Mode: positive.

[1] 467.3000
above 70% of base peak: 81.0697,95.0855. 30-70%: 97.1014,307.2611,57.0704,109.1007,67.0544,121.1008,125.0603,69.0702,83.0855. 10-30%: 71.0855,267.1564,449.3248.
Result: Ranked ion formulas (unconfirmed): C26H43O7+ 0.54. Top candidate: [M+H]+ of C26H42O7. Assuming C26H43O7+: main product ions: 125.0603 C7H9O2+, 121.1008 C9H13+, 109.1007 C8H13+, 97.1014 C7H13+, 95.0855 C7H11+, 83.0855 C6H11+, 81.0697 C6H9+, 71.0855 C5H11+, 69.0702 C5H9+, 67.0544 C5H7+, 57.0704 C4H9+. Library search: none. tR 7.7 min.

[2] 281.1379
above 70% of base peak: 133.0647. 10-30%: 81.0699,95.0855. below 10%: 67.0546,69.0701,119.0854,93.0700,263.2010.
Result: C15H21O5+; most likely C15H20O5 as [M+H]+. No structure assigned. Confidence 0.83. tR 6.1 min.
Peak formulas, by exact mass: 133.0647 C9H9O+ | 119.0854 C9H11+ | 95.0855 C7H11+ | 93.0700 C7H9+ | 81.0699 C6H9+ | 69.0701 C5H9+ | 67.0546 C5H7+

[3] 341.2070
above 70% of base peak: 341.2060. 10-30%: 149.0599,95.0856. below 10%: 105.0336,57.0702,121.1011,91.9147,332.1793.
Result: Small ions: 121.1011 C9H13+, 95.0856 C7H11+, 57.0702 C4H9+. Ranked ion formulas (unconfirmed): C17H29N2O5+ 0.34; C15H34O6P+ 0.10. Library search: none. tR 6.9 min.

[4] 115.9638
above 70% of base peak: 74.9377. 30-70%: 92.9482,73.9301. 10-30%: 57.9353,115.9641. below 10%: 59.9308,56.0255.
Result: Likely inorganic or metal-containing ion. Confidence 0.80. tR 9.8 min.

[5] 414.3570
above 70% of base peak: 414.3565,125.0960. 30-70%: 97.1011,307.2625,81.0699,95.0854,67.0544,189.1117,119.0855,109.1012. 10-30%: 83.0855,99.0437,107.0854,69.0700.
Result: Ranked ion formulas (unconfirmed): C24H48NO4+ 0.83. Assuming C24H48NO4+: assigned ions: 189.1117 C9H17O4+, 125.0960 C8H13O+, 119.0855 C9H11+, 109.1012 C8H13+, 107.0854 C8H11+, 99.0437 C5H7O2+, 97.1011 C7H13+, 95.0854 C7H11+, 83.0855 C6H11+, 81.0699 C6H9+, 69.0700 C5H9+, 67.0544 C5H7+. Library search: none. tR 5.4 min.

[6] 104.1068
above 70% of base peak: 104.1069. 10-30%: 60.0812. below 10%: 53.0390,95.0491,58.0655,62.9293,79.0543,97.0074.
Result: Likely Choline, C[N+](C)(C)CCO (C5H14NO, [M]+). Likely class: Organonitrogen compounds. Confidence 0.88. tR 6.2 min.
Structure candidates for C5H14NO [M]+, most likely first: Choline, C[N+](C)(C)CCO, p=0.88 | something else, p=0.12
Peak formulas, by exact mass: 104.1069 C5H14NO+ (precursor) | 60.0812 C3H10N+ protonated trimethylamine | 58.0655 C3H8N+ dimethyliminium | 53.0390 C4H5+

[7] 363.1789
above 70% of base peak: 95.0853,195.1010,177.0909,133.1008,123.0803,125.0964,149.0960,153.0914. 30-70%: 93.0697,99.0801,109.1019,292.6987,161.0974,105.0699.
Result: Ion formula probably C20H27O6+. Confidence 0.79. tR 4.7 min.
Peak formulas, by exact mass: 195.1010 C11H15O3+ | 177.0909 C11H13O2+ | 153.0914 C9H13O2+ | 149.0960 C10H13O+ | 133.1008 C10H13+ | 125.0964 C8H13O+ | 123.0803 C8H11O+ | 109.1019 C8H13+ | 105.0699 C8H9+ | 99.0801 C6H11O+ | 95.0853 C7H11+ | 93.0697 C7H9+

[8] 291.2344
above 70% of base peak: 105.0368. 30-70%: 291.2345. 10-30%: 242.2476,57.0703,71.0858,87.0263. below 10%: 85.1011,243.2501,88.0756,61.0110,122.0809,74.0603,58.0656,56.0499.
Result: Ion formula probably C16H35O2S+. Confidence 0.54. tR 5.0 min.
Peak formulas, by exact mass: 291.2345 C16H35O2S+ (precursor) | 105.0368 C4H9OS+ | 87.0263 C4H7S+ | 85.1011 C6H13+ | 71.0858 C5H11+ | 61.0110 C2H5S+ | 57.0703 C4H9+

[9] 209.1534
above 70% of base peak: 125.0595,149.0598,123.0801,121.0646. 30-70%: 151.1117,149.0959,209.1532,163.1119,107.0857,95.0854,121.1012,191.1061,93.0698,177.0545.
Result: C13H21O2+; most likely C13H20O2 as [M+H]+. No structure assigned. Confidence 0.90. tR 4.4 min.
Peak formulas, by exact mass: 209.1532 C13H21O2+ (precursor) | 163.1119 C11H15O+ | 151.1117 C10H15O+ | 149.0959 C10H13O+ | 125.0595 C7H9O2+ | 123.0801 C8H11O+ | 121.1012 C9H13+ | 121.0646 C8H9O+ | 107.0857 C8H11+ | 95.0854 C7H11+ | 93.0698 C7H9+

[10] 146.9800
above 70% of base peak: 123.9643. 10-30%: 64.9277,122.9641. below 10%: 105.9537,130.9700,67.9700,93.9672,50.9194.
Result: Likely inorganic or metal-containing ion. Confidence 0.80. tR 9.9 min.

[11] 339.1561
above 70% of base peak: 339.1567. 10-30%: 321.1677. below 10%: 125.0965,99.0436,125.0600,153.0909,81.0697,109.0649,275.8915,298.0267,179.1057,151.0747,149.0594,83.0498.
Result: Small ions: 153.0909 C9H13O2+, 125.0965 C8H13O+, 125.0600 C7H9O2+, 109.0649 C7H9O+, 99.0436 C5H7O2+, 81.0697 C6H9+. Formula: undetermined. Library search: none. tR 3.7 min.

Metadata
Source: Homo sapiens
MS platform: Q Exactive
Time: visit 1
Method: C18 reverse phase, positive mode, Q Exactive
Extract: ethanol-water (9:1)
Material: stool
Treatment: baseline (normal sleep)
Study: ONR Primary - Stool
